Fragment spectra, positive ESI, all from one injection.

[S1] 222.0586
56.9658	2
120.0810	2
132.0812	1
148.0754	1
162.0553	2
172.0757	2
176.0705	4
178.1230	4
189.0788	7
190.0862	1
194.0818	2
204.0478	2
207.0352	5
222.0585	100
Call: Neutral losses: H2O to 204.0478. Main product ions: 204.0478 C11H10NOS+, 176.0705 C10H10NO2+, 162.0553 C9H8NO2+. Ion C11H12NO2S+, likely [M+H]+ of C11H11NO2S; structure open. Estimated probability 0.81. Collision energy 27.5.

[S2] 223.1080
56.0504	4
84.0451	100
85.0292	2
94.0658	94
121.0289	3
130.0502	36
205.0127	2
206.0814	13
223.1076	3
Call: Neutral losses: NH3 to 206.0814, C5H7NO3 to 94.0658. [M+H]+ of C11H14N2O3; best candidate, uncertain: H-glu(anilide)-oh, NC(CCC(=O)Nc1ccccc1)C(=O)O. Class: Carboxylic acids and derivatives. Estimated probability 0.67. Collision energy 27.5.
Structure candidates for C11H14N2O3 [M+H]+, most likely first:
  H-glu(anilide)-oh, NC(CCC(=O)Nc1ccccc1)C(=O)O, p=0.67
  something else, p=0.33

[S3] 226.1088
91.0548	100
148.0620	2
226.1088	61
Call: [M+H]+ of C12H11N5; probably N-Benzyladenine, c1ccc(CNc2ncnc3nc[nH]c23)cc1 or a near isomer. Estimated probability 0.78. Collision energy 27.5.
Structure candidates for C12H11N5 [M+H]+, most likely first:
  N-Benzyladenine, c1ccc(CNc2ncnc3nc[nH]c23)cc1, p=0.30
  9-benzyl-6H-purin-6-amine, NC1N=C=Nc2c1ncn2Cc1ccccc1, p=0.07
  something else, p=0.63

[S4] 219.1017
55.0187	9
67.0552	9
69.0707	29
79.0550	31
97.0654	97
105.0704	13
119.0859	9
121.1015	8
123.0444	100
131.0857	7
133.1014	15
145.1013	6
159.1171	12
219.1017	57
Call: Neutral losses: C3H2O3 to 133.1014. Peaks explained: 133.1014 C10H13+, 123.0444 C7H7O2+, 105.0704 C8H9+, 97.0654 C6H9O+, 79.0550 C6H7+, 69.0707 C5H9+. Ion C13H15O3+, likely [M+H]+ of C13H14O3; structure open. Estimated probability 0.84. Collision energy 27.5.

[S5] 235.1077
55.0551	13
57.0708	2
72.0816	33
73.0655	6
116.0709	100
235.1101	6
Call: [M+H]+ of C12H14N2O3; best candidate, uncertain: 4,4-dimethyl-2-oxo-N-phenyl-1,3-oxazolidine-3-carboxamide, CC1(C)COC(=O)N1C(=O)Nc1ccccc1. Class: Benzene and substituted derivatives. Estimated probability 0.67. Collision energy 27.5.
Structure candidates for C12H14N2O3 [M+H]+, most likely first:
  4,4-dimethyl-2-oxo-N-phenyl-1,3-oxazolidine-3-carboxamide, CC1(C)COC(=O)N1C(=O)Nc1ccccc1, p=0.67
  something else, p=0.33

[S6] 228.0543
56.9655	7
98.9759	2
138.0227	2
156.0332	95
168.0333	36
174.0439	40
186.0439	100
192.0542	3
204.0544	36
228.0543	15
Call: Reads as calcium adduct ion (CaC8H14NO4+). Estimated probability 0.89. Collision energy 27.5.

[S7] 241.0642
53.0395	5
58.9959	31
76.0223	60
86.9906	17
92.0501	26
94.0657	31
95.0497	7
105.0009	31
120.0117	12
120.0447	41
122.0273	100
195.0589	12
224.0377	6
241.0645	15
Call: Neutral losses: CH2O2 to 195.0589. Likely 2-amino-3-(phenylcarbamoylsulfanyl)propanoic acid, NC(CSC(=O)Nc1ccccc1)C(=O)O (C10H12N2O3S, [M+H]+). Class: Carboxylic acids and derivatives. Estimated probability 0.82. Collision energy 27.5.
Structure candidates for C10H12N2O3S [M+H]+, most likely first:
  2-amino-3-(phenylcarbamoylsulfanyl)propanoic acid, NC(CSC(=O)Nc1ccccc1)C(=O)O, p=0.82
  something else, p=0.18

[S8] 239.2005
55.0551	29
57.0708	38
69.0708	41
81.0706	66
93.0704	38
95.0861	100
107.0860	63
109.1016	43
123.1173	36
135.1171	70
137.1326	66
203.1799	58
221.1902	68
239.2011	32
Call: Neutral losses: H2O to 221.1902, 2 H2O to 203.1799. Assigned ions: 221.1902 C15H25O+, 135.1171 C10H15+, 95.0861 C7H11+, 81.0706 C6H9+. Ion C15H27O2+, likely [M+H]+ of C15H26O2; structure open. Estimated probability 0.73. Collision energy 27.5.

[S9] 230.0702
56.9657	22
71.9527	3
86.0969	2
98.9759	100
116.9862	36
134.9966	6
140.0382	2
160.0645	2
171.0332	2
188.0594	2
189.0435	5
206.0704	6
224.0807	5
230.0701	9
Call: Reads as calcium adduct ion (CaC8H16NO4+). Estimated probability 0.90. Collision energy 27.5.

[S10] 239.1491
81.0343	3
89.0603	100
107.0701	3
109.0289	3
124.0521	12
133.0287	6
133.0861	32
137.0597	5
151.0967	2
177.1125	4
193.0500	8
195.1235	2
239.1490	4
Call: Likely pentaethylene glycol, OCCOCCOCCOCCOCCO (C10H22O6, [M+H]+). Class: Organooxygen compounds. Estimated probability 0.86. Collision energy 27.5.
Structure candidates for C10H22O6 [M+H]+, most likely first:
  pentaethylene glycol, OCCOCCOCCOCCOCCO, p=0.86
  something else, p=0.14

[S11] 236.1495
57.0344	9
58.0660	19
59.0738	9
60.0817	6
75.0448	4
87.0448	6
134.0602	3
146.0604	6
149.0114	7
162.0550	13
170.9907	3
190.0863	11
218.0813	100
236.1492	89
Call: Ion formula probably C10H22NO5+. This spectrum alone may not be enough to confirm it. Collision energy 27.5.

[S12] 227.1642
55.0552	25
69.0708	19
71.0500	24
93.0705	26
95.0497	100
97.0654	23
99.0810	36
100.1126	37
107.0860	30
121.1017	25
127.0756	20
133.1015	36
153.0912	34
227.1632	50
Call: Fragments with one fitting formula: 127.0756 C7H11O2+, 121.1017 C9H13+, 107.0860 C8H11+, 99.0810 C6H11O+, 97.0654 C6H9O+, 95.0497 C6H7O+, 93.0705 C7H9+. Collision energy 27.5.

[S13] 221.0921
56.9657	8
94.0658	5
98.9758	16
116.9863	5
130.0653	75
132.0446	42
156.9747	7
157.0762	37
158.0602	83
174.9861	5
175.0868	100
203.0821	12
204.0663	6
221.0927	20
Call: Neutral losses: H2O to 203.0821, CH2O2 to 175.0868, CH2O2 + H2O to 157.0762. Fragment formulas: 175.0868 C10H11N2O+, 158.0602 C10H8NO+. [M+H]+ of C11H12N2O3; best candidate, uncertain: Oxindolylalanine, NC(CC1C(=O)Nc2ccccc21)C(=O)O. Estimated probability 0.61. Collision energy 27.5.
Structure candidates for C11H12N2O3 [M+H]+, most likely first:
  Oxindolylalanine, NC(CC1C(=O)Nc2ccccc21)C(=O)O, p=0.61
  O=C(O)C1CC2c3ccccc3NOC2N1, p=0.04
  2-(3-amino-2-oxo-3,4-dihydro-1H-quinolin-4-yl)acetic acid, NC1C(=O)Nc2ccccc2C1CC(=O)O, p=0.04
  O=C(O)C1CC2(O)c3ccccc3NC2N1, p=0.03
  something else, p=0.28

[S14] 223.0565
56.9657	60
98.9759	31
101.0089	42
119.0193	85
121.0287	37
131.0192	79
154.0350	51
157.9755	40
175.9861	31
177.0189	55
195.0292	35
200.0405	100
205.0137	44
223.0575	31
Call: No annotation. Collision energy 27.5.

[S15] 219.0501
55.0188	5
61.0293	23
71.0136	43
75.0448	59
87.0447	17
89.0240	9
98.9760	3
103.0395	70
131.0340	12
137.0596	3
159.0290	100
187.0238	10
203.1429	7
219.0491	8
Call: Neutral losses: CH4O to 187.0238, C2H4O2 to 159.0290. Peaks explained: 159.0290 C6H7O5+, 103.0395 C4H7O3+, 75.0448 C3H7O2+. Ion C8H11O7+, likely [M+H]+ of C8H10O7; structure open. Estimated probability 0.75. Collision energy 27.5.

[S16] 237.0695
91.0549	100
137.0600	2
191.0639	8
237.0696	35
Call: Fragment formulas: 191.0639 C10H11N2S+, 91.0549 C7H7+. Ion C11H13N2O2S+, likely [M+H]+ of C11H12N2O2S; structure open. Estimated probability 0.89. Collision energy 27.5.
Structure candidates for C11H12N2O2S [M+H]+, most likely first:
  5-(benzylsulfanylmethyl)imidazolidine-2,4-dione, O=C1NC(=O)C(CSCc2ccccc2)N1, p=0.14
  something else, p=0.86

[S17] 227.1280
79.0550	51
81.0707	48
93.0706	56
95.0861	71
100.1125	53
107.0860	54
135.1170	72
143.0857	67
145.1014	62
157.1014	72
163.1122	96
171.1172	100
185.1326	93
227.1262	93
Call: Neutral losses: CH2O2 + H2O to 163.1122, C5H8O4 to 95.0861, C6H10O4 to 81.0707. Ion formula probably C12H19O4+. This spectrum alone may not be enough to confirm it. Estimated probability 0.84. Collision energy 27.5.

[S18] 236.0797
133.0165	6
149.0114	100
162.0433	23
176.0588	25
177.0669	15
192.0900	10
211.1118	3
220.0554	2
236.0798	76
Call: Neutral losses: CO2 to 192.0900, C2H4O2 to 176.0588. Collision energy 27.5.

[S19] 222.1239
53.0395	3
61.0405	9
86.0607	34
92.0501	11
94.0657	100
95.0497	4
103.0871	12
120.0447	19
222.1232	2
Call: Fragments: 94.0657 C6H8N+, 86.0607 C4H8NO+. Ion C11H16N3O2+, likely [M+H]+ of C11H15N3O2; structure open. Estimated probability 0.74. Collision energy 27.5.

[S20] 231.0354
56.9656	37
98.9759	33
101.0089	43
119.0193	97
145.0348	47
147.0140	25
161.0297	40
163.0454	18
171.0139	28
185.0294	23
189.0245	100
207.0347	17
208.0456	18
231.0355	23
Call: Neutral losses: C2H2O to 189.0245, CH2O2 to 185.0294, C2H4O2 to 171.0139, C3H2O3 to 145.0348. Collision energy 27.5.

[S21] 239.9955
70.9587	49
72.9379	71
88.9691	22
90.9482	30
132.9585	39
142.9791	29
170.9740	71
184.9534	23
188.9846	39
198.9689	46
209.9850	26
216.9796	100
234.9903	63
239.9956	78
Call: Reads as inorganic or metal-containing ion. Estimated probability 0.80. Collision energy 27.5.

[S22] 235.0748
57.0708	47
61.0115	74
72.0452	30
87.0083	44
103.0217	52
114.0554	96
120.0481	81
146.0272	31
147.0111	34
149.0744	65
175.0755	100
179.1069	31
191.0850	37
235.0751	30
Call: Neutral losses: CO2 to 191.0850, C3H2O3 to 149.0744. Ion C8H15N2O4S+, likely [M+H]+ of C8H14N2O4S; structure open. Class: Carboxylic acids and derivatives. Estimated probability 0.87. Collision energy 27.5.
Structure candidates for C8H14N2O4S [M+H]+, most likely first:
  NCCC(=O)NCCSC(=O)CC(=O)O (in silico), p=0.13
  something else, p=0.87

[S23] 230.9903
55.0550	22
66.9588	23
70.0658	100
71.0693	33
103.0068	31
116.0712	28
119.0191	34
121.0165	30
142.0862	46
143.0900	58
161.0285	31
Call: No annotation. Collision energy 27.5.

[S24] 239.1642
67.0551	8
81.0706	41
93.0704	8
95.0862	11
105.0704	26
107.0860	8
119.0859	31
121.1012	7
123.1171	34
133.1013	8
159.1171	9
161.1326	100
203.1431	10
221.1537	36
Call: Neutral losses: H2O to 221.1537, 2 H2O to 203.1431. Assigned ions: 161.1326 C12H17+, 81.0706 C6H9+. Ion C14H23O3+, likely [M+H]+ of C14H22O3; structure open. Estimated probability 0.82. Collision energy 27.5.

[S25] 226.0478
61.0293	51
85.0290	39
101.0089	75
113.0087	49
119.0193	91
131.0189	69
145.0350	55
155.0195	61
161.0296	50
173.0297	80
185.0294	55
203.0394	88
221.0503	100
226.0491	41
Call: Neutral losses: C2H8NO4P to 85.0290. Fragments with one fitting formula: 85.0290 C4H5O2+. Collision energy 27.5.

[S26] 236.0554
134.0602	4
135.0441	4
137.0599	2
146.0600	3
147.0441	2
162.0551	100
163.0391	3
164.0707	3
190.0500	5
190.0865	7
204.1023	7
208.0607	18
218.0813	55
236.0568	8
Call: Neutral losses: CO to 208.0607, C2H2O3 to 162.0551. Ion C11H10NO5+, likely [M+H]+ of C11H9NO5; structure open. Estimated probability 0.87. Collision energy 27.5.

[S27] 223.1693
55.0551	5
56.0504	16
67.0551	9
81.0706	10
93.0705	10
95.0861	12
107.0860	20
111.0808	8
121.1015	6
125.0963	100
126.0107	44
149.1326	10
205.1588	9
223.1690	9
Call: Ion C14H23O2+, likely [M+H]+ of C14H22O2; structure open. Estimated probability 0.72. Collision energy 27.5.

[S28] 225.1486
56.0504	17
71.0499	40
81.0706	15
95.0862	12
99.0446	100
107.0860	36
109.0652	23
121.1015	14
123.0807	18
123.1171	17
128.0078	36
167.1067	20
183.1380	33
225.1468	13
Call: Neutral losses: C2H2O to 183.1380. Ion C13H21O3+, likely [M+H]+ of C13H20O3; structure open. Estimated probability 0.83. Collision energy 27.5.

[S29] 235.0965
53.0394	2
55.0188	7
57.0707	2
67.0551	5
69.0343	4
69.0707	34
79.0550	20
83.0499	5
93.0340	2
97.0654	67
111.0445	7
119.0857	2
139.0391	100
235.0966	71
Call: Ion C13H15O4+, likely [M+H]+ of C13H14O4; structure open. Estimated probability 0.87. Collision energy 27.5.

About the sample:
Species named by the depositors: Adiantum capillus-veneris
Instrument: Q Exactive
Project: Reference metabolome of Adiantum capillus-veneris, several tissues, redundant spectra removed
